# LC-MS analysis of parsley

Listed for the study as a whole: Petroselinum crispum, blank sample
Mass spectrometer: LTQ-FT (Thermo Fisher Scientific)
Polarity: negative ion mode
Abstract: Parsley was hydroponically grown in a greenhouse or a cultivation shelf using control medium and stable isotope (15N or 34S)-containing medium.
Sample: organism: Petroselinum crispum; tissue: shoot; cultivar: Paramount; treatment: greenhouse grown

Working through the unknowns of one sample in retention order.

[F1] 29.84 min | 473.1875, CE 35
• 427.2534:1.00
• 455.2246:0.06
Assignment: Best ion formula, uncertain: C18H33O14-. Another ion of the same compound would help confirm this. Some main peaks are unassigned, so the spectrum may be mixed.

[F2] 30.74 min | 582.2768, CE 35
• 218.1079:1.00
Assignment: Tentative formulas, best first: C29H46NO7P2-, score 0.10.

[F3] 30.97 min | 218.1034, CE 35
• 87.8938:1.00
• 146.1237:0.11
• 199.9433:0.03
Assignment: Best ion formula, uncertain: C9H16NO5-. Some main peaks are unassigned, so the spectrum may be mixed.

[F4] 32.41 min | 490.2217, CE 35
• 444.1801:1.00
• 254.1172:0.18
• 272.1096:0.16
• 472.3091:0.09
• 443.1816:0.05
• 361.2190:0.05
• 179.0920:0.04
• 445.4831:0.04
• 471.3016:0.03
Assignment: Tentative formulas, best first: C21H36N3O8S-, score 0.08. Mass differences fit C2H6O to 444.1801.

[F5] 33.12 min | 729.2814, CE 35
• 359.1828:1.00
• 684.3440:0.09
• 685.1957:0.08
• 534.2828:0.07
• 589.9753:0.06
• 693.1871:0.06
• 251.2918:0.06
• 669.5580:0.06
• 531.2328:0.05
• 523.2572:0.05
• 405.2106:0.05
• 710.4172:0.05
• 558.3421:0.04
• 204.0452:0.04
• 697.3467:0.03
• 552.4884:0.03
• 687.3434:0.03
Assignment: Tentative formulas, best first: C35H45N4O11S-, score 0.09.

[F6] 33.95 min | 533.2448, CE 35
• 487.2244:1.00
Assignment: Tentative formulas, best first: C29H36F3N2O2S-, score 0.36.

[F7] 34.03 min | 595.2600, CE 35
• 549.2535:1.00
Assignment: Best ion formula, uncertain: C26H43O15-. (p = 0.64).
Peaks: 549.2535: C25H41O13- loss of CH2O2

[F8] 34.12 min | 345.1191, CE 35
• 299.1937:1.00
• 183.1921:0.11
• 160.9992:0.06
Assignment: Best ion formula, uncertain: C15H21O9-. A better scan would help confirm this. Some main peaks are unassigned, so the spectrum may be mixed.

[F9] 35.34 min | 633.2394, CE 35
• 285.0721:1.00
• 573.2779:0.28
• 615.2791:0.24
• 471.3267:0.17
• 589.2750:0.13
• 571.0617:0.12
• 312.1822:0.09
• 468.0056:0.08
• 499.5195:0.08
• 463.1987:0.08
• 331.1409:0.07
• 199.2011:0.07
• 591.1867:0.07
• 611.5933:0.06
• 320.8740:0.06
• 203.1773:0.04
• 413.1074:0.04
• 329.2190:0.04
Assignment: Best ion formula, uncertain: C28H41O16-. A better scan would help confirm this. (p = 0.83).
Peaks: 331.1409: C15H23O8- | 413.1074: C18H21O11- | 463.1987: C24H31O9- loss of C4H10O7

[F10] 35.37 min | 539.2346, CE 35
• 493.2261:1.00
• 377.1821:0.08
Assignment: Tentative formulas, best first: C31H34F3N2OS-, score 0.53.

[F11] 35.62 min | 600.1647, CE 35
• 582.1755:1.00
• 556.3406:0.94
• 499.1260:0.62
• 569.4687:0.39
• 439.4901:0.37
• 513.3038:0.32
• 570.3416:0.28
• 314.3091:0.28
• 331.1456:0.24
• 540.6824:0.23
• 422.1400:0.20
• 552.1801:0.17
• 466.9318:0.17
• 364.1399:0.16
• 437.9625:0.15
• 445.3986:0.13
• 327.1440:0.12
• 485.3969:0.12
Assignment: Best ion formula, uncertain: C26H31O16-. The selected precursor is its M+1 isotope peak.

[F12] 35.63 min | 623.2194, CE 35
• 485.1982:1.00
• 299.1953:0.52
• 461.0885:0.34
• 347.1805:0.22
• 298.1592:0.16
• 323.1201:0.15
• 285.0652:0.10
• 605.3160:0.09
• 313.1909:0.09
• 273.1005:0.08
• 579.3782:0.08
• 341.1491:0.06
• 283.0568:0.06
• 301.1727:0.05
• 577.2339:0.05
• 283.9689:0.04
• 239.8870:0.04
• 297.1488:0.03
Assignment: Not annotated.

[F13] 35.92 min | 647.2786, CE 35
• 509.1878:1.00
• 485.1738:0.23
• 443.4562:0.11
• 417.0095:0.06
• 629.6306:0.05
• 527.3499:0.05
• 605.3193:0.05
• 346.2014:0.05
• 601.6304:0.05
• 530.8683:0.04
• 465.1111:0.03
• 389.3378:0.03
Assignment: Tentative formulas, best first: C25H48N2O15P-, score 0.10.

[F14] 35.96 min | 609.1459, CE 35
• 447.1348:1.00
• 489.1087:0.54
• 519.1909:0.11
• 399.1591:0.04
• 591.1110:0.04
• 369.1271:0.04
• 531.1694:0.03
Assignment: Best ion formula, uncertain: C27H29O16-.

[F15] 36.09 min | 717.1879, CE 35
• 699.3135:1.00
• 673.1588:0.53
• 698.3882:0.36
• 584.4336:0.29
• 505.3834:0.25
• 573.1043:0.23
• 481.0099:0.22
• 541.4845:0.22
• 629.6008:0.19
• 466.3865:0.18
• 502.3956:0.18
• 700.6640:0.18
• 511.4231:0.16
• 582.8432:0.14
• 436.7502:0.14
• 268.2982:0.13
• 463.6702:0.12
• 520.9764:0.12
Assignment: Best ion formula, uncertain: C30H37O20-. Some main peaks are unassigned, so the spectrum may be mixed.

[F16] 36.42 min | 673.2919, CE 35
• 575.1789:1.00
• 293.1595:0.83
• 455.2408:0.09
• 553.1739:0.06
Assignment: Tentative formulas, best first: C42H42FN2O3S-, score 0.24.

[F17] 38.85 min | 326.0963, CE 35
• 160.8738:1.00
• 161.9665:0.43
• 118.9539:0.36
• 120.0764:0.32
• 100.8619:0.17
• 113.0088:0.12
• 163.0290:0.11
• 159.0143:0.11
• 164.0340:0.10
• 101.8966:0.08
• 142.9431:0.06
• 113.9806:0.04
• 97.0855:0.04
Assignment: Best ion formula, uncertain: C15H17O8-. The selected precursor is its M+1 isotope peak.

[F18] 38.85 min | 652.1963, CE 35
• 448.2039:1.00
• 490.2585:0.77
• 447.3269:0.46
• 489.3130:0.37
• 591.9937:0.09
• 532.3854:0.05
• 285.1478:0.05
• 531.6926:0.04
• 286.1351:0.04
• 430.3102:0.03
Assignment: Best ion formula, uncertain: C30H35O16-. The selected precursor is its M+1 isotope peak.

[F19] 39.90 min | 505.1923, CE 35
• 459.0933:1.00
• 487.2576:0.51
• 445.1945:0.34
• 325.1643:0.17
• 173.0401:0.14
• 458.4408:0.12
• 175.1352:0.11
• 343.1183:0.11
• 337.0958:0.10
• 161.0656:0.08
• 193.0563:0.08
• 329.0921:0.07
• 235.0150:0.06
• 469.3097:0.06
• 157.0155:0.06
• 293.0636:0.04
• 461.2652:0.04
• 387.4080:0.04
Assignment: Best ion formula, uncertain: C22H33O13-. Some main peaks are unassigned, so the spectrum may be mixed.

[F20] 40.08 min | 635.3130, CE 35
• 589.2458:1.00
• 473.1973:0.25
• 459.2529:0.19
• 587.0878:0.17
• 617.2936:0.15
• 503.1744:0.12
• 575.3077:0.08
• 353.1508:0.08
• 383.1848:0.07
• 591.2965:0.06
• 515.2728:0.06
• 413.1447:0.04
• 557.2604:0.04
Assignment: Tentative formulas, best first: C37H45F2N2O3S-, score 0.24.

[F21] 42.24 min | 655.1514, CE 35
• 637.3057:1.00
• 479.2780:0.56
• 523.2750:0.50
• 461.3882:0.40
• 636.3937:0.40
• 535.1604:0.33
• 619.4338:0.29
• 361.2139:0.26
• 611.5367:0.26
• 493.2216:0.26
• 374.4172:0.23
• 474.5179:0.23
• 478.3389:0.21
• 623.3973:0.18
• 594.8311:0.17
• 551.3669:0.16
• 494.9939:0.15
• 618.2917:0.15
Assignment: Best ion formula, uncertain: C28H31O18-. Some main peaks are unassigned, so the spectrum may be mixed.

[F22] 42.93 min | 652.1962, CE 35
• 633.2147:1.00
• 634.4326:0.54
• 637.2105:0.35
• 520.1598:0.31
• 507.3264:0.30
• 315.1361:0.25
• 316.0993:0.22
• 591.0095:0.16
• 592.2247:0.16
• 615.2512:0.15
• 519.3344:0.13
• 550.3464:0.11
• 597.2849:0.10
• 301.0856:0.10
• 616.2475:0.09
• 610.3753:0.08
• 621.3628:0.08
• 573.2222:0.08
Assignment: Best ion formula, uncertain: C30H35O16-. The selected precursor is its M+1 isotope peak.

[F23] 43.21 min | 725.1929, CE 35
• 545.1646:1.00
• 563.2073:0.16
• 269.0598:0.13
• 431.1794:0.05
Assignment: Best ion formula, uncertain: C32H37O19-. A better scan would help confirm this. (p = 0.89).
Peaks: 545.1646: C27H29O12- loss of C5H8O7

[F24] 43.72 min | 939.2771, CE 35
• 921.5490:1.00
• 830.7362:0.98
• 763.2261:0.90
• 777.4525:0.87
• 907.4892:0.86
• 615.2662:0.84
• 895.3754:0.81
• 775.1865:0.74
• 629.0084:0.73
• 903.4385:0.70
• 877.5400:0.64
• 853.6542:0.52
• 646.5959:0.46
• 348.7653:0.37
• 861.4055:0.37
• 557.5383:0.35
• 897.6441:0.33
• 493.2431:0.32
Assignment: Best ion formula, uncertain: C42H51O24-. Some main peaks are unassigned, so the spectrum may be mixed.

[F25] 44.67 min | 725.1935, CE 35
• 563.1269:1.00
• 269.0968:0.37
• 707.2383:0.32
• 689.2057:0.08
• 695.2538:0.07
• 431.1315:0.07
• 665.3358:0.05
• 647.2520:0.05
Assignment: Best ion formula, uncertain: C32H37O19-. Another ion of the same compound would help confirm this. (p = 0.76).
Peaks: 269.0968: C20H13O- | 563.1269: C22H27O17- loss of C10H10O2
